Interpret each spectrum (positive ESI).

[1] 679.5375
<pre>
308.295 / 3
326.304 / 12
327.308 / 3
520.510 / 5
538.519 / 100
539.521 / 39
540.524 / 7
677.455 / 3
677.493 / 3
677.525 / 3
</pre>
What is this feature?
Likely inorganic or metal-containing ion. Retention 8.2 min.

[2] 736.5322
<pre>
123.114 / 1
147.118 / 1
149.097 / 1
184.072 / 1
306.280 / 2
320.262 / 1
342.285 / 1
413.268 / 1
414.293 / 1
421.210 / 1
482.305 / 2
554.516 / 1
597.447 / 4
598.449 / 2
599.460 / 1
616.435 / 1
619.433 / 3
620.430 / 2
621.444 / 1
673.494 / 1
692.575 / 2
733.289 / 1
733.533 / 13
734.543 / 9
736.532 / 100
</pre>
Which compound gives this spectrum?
The ion is C40H75NNaO9+. This ion alone may not settle the call. Retention 8.2 min.

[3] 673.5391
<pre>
107.086 / 7 "C8H11+"
109.102 / 10 "C8H13+"
121.103 / 7
135.118 / 11
147.118 / 11 "C11H15+"
149.132 / 12 "C11H17+"
161.134 / 10 "C12H17+"
163.148 / 13 "C12H19+"
175.149 / 7 "C13H19+"
215.180 / 8 "C16H23+"
245.155 / 8 "C16H21O2+"
245.229 / 8
247.169 / 16 "C16H23O2+"
261.187 / 12 "C17H25O2+"
263.238 / 13 "C18H31O+"
275.201 / 8 "C18H27O2+"
279.231 / 10 "C18H31O2+"
309.257 / 20 "C23H33+"
311.275 / 9 "C23H35+"
319.236 / 7
337.254 / 19 "C24H33O+"
338.254 / 8
339.269 / 22 "C24H35O+"
355.263 / 61 "C24H35O2+"
356.267 / 14
357.278 / 100 "C24H37O2+"
358.284 / 32
671.488 / 31
</pre>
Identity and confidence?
Ion formula probably C42H73O6+. Retention 8.3 min.
Candidates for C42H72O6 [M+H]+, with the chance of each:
  CCCCCCC(O)CC=CCCCCCCCC(=O)OC1CCC2(C)C(CCC3C2CC(O)C2(C)C(C(C)CCC(=O)O)CCC32)C1 (in silico): 7%
  CCCCCCC(O)CC=CCCCCCCCC(=O)OC1CCC2(C)C(C1)CC(O)C1C2CCC2(C)C(C(C)CCC(=O)O)CCC12 (in silico): 4%
  not listed: 89%

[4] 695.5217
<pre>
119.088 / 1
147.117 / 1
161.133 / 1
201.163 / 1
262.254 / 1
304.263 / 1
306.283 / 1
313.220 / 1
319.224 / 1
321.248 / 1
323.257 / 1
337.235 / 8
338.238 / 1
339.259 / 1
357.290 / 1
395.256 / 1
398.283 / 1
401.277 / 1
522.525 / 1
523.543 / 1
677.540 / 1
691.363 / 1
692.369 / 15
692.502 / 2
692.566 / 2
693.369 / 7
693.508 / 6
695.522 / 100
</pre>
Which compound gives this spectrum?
Ion formula probably C42H72NaO6+. This scan alone may not settle the call. Retention 8.3 min.

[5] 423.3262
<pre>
81.071 / 14 "C6H9+"
93.069 / 3
95.086 / 6 "C7H11+"
107.086 / 3
109.101 / 6 "C8H13+"
119.085 / 4
121.103 / 6
133.101 / 4
135.115 / 4
137.097 / 3
137.134 / 7 "C10H17+"
149.098 / 4
149.132 / 4
163.148 / 3
164.083 / 12
165.092 / 100 "C10H13O2+"
166.094 / 11
173.131 / 2
177.090 / 4
179.108 / 4 "C11H15O2+"
191.107 / 3
203.106 / 9 "C13H15O2+"
205.124 / 16 "C13H17O2+"
206.125 / 3
219.137 / 3
231.137 / 3
321.145 / 5
421.210 / 4
</pre>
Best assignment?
Ion formula probably C29H43O2+. Likely class: Prenol lipids. Retention 8.3 min.
Candidates, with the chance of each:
  Vatiquinone, CC(C)=CCCC(C)=CCCC(C)=CCCC(C)(O)CCC1=C(C)C(=O)C(C)=C(C)C1=O as [M+H-H2O]+: 7%
  CC(C=CC1C(C)CCCC1(C)C)=CC=CC1(C)CCc2c(C)c(O)c(C)c(C)c2O1 as [M+H]+: 6%
  CC(C)=CCCC(C)=CCCC(C)=CC=CC1(C)CCc2c(C)c(O)c(C)c(C)c2O1 as [M+H]+ (in silico): 4%
  not listed: 83%

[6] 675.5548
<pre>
81.071 / 3
121.102 / 3
135.118 / 4
147.117 / 5 "C11H15+"
149.132 / 5 "C11H17+"
161.132 / 4
163.149 / 3
195.137 / 4
201.165 / 4
215.182 / 3
221.155 / 8 "C14H21O2+"
235.167 / 3
247.171 / 9 "C16H23O2+"
249.189 / 3
261.186 / 3
265.251 / 7 "C18H33O+"
275.199 / 8 "C18H27O2+"
283.269 / 4
321.259 / 3
339.267 / 10 "C24H35O+"
357.280 / 100 "C24H37O2+"
358.283 / 26
359.283 / 4
370.307 / 4
401.269 / 4
538.514 / 5
659.515 / 4
673.502 / 16
</pre>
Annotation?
Likely formula C42H74O6 ([M+H]+, ion C42H75O6+). Likely class: Steroids and steroid derivatives. Retention 8.4 min.
Candidates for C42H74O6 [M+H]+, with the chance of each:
  CCCCCCC(O)CCCCCCCCCCC(=O)OC1CCC2(C)C(CCC3C2CC(O)C2(C)C(C(C)CCC(=O)O)CCC32)C1 (in silico): 8%
  CCCCCCC(O)CCCCCCCCCCC(=O)OC1CCC2(C)C(C1)CC(O)C1C2CCC2(C)C(C(C)CCC(=O)O)CCC12 (in silico): 6%
  not listed: 86%

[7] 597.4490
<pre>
299.198 / 2 "C18H28NaO2+"
301.217 / 1
303.234 / 1
315.194 / 1
317.210 / 3
319.225 / 38 "C18H32NaO3+"
320.229 / 8
321.235 / 1
579.437 / 2 "C36H60NaO4+ (H2O lost)"
595.433 / 3
597.448 / 100 "C36H62NaO5+ (precursor)"
</pre>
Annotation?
Ion formula probably C36H62NaO5+. Retention 8.4 min.

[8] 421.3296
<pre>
79.057 / 32
95.086 / 92 "C7H11+"
107.086 / 57 "C8H11+"
121.103 / 42
123.117 / 69 "C9H15+"
133.103 / 47 "C10H13+"
135.117 / 45
146.984 / 63
147.116 / 42 "C11H15+"
149.024 / 100 "C8H5O3+"
149.134 / 75
159.119 / 41
161.131 / 76
165.094 / 54
173.132 / 83 "C13H17+"
175.149 / 69 "C13H19+"
177.164 / 44 "C13H21+"
187.149 / 33 "C14H19+"
189.165 / 65 "C14H21+"
201.160 / 33
203.179 / 51 "C15H23+"
217.196 / 64 "C16H25+"
297.257 / 32
321.143 / 80
351.305 / 33
418.367 / 57
419.310 / 32
421.329 / 31 "C26H45O4+ (precursor)"
</pre>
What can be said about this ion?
Ion formula probably C26H45O4+. Retention 8.5 min.

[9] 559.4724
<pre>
67.055 / 14 "C5H7+"
79.056 / 14 "C6H7+"
81.071 / 69 "C6H9+"
91.055 / 14 "C7H7+"
93.070 / 21 "C7H9+"
95.087 / 100 "C7H11+"
107.086 / 16 "C8H11+"
109.102 / 69 "C8H13+"
121.102 / 25
123.117 / 30 "C9H15+"
131.086 / 12 "C10H11+"
133.100 / 17 "C10H13+"
135.118 / 30
137.132 / 31 "C10H17+"
147.117 / 22 "C11H15+"
149.133 / 21 "C11H17+"
151.148 / 11 "C11H19+"
159.116 / 19 "C12H15+"
161.134 / 22 "C12H17+"
163.150 / 17 "C12H19+"
173.133 / 26 "C13H17+"
187.150 / 14 "C14H19+"
195.138 / 17 "C12H19O2+"
223.170 / 12 "C14H23O2+"
261.222 / 13 "C18H29O+"
262.255 / 21
279.233 / 72 "C18H31O2+"
559.473 / 43 "C36H63O4+ (precursor)"
</pre>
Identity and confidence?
Ion formula probably C36H63O4+. Retention 8.5 min.

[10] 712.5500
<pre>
135.117 / 8
147.117 / 7 "C11H15+"
149.133 / 6 "C11H17+"
158.079 / 10
161.134 / 7 "C12H17+"
201.164 / 6 "C15H21+"
215.180 / 11 "C16H23+"
252.269 / 13 "C17H34N+"
264.269 / 57 "C18H34N+"
265.274 / 11
282.278 / 9 "C18H36NO+"
305.173 / 53
306.205 / 7
306.282 / 6 "C20H36NO+"
307.190 / 47 "C18H27O4+"
321.276 / 29
322.280 / 6
339.269 / 29 "C24H35O+"
340.273 / 8
414.301 / 100 "C26H40NO3+"
415.305 / 25
518.497 / 13 "C34H64NO2+"
536.500 / 10
698.564 / 6
709.175 / 7
709.522 / 12
710.530 / 12
712.551 / 11 "C44H74NO6+ (precursor)"
</pre>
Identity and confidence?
Likely formula C44H73NO6 ([M+H]+, ion C44H74NO6+). Likely class: Steroids and steroid derivatives. Retention 8.5 min.
Candidates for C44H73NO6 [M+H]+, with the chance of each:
  CCCCCC=CCC=CCCCCCCCC(=O)OC1CCC2(C)C(CCC3C2CC(O)C2(C)C(C(C)CCC(=O)NCC(=O)O)CCC32)C1: 50%
  not listed: 50%

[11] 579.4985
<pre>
67.055 / 10 "C5H7+"
81.071 / 12 "C6H9+"
95.087 / 40 "C7H11+"
97.101 / 12 "C7H13+"
109.102 / 36 "C8H13+"
121.103 / 27
123.118 / 26 "C9H15+"
133.101 / 11 "C10H13+"
135.116 / 16
137.133 / 15 "C10H17+"
147.118 / 15 "C11H15+"
149.133 / 13 "C11H17+"
151.147 / 10 "C11H19+"
163.148 / 13 "C12H19+"
173.133 / 15 "C13H17+"
184.171 / 100
219.174 / 13 "C15H23O+"
223.170 / 10 "C14H23O2+"
245.226 / 16 "C18H29+"
262.254 / 20
263.237 / 19 "C18H31O+"
264.269 / 38
279.232 / 34 "C18H31O2+"
298.275 / 12
537.311 / 13
543.476 / 22 "C36H63O3+ (2 H2O lost)"
560.502 / 16
561.497 / 11
</pre>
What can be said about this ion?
Ion formula probably C36H67O5+. Retention 8.6 min.
Candidates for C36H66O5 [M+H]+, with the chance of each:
  CCCCCCC(O)CC=CCCCCCCCC(=O)OC(=O)CCCCCCCC=CCC(O)CCCCCC: 5%
  CCCCCCC(O)CC=CCCCCCCCC(=O)OC(CC=CCCCCCCCC(=O)O)CCCCCC: 4%
  not listed: 91%

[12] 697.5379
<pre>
149.133 / 1 "C11H17+"
201.164 / 1 "C15H21+"
321.270 / 1
323.257 / 10
324.262 / 2
339.267 / 1
357.283 / 1
397.274 / 1 "C24H38NaO3+"
398.276 / 1
414.301 / 2
415.305 / 1
417.268 / 1 "C25H37O5+"
553.535 / 1
694.517 / 1
695.505 / 1
697.537 / 100 "C42H74NaO6+ (precursor)"
</pre>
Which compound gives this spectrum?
Ion formula probably C42H74NaO6+. Retention 8.6 min.
Candidates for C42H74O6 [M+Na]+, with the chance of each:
  CCCCCCC(O)CCCCCCCCCCC(=O)OC1CCC2(C)C(CCC3C2CC(O)C2(C)C(C(C)CCC(=O)O)CCC32)C1 (in silico): 11%
  not listed: 89%

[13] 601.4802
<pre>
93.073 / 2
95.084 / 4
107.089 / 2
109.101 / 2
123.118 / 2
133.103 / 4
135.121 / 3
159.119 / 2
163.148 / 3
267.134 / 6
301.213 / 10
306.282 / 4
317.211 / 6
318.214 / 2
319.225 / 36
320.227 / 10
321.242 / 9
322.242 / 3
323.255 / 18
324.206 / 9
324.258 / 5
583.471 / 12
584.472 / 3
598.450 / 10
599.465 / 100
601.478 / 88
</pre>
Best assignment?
Ion formula probably C36H66NaO5+. This ion alone may not settle the call. Retention 8.6 min.

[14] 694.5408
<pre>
109.104 / 4
121.103 / 4
135.118 / 4
147.118 / 5 "C11H15+"
149.133 / 4
158.081 / 8 "C7H12NO3+"
175.148 / 5 "C13H19+"
189.165 / 4 "C14H21+"
201.165 / 12 "C15H21+"
213.163 / 3
215.181 / 13 "C16H23+"
227.181 / 4
229.158 / 4 "C16H21O+"
229.195 / 4
243.173 / 5
243.213 / 7 "C18H27+"
287.163 / 5 "C18H23O3+"
318.210 / 6 "C19H28NO3+"
321.250 / 18
339.269 / 29 "C24H35O+"
340.272 / 6
414.301 / 100 "C26H40NO3+"
415.303 / 30
416.307 / 7
552.539 / 13
553.539 / 7 "C39H69O+"
691.512 / 3
691.557 / 3
</pre>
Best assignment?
Tentatively CCCCCC=CCC=CCCCCCCCC(=O)OC1CCC2(C)C(CCC3C2CC(O)C2(C)C(C(C)CCC(=O)NCC(=O)O)CCC32)C1 or a related isomer (C44H73NO6, [M+H-H2O]+). Retention 8.6 min.
Candidates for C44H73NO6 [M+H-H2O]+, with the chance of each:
  CCCCCC=CCC=CCCCCCCCC(=O)OC1CCC2(C)C(CCC3C2CC(O)C2(C)C(C(C)CCC(=O)NCC(=O)O)CCC32)C1: 56%
  not listed: 44%

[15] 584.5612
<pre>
81.071 / 4
95.087 / 4 "C7H11+"
109.101 / 5 "C8H13+"
135.117 / 4
184.170 / 79 "C11H22NO+"
185.176 / 9
266.284 / 29 "C18H36N+"
267.290 / 7
282.279 / 8 "C18H36NO+"
284.294 / 55 "C18H38NO+"
285.298 / 16
302.304 / 14 "C18H40NO2+"
303.311 / 3
382.370 / 6 "C24H48NO2+"
475.992 / 4
530.529 / 10 "C36H68NO+ (3 H2O lost)"
531.539 / 5
548.540 / 100 "C36H70NO2+ (2 H2O lost)"
549.542 / 39
550.550 / 10
558.014 / 14
559.015 / 5
565.541 / 4
566.553 / 23 "C36H72NO3+ (H2O lost)"
567.558 / 8
582.486 / 3
582.557 / 98
584.561 / 11
</pre>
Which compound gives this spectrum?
A weak lead: Cer 36:0;O3, C36H73NO4, [M+H]+. Retention 8.7 min.
